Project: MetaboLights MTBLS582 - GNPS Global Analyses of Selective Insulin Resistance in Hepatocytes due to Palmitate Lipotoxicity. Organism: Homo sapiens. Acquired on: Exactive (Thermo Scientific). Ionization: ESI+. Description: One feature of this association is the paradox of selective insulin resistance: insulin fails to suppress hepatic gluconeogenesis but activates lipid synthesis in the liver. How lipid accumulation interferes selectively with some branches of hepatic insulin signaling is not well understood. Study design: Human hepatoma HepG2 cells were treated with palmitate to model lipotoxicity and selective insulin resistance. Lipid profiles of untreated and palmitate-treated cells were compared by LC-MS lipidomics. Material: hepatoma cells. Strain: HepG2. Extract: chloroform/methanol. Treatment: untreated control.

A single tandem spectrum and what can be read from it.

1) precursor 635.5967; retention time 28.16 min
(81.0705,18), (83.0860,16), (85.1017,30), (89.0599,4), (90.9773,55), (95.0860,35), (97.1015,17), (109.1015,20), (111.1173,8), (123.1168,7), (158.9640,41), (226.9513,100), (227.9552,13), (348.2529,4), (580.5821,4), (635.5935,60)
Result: Small ions: 123.1168 C9H15+, 111.1173 C8H15+, 109.1015 C8H13+, 97.1015 C7H13+, 95.0860 C7H11+, 85.1017 C6H13+, 83.0860 C6H11+, 81.0705 C6H9+. No formula scored well. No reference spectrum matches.
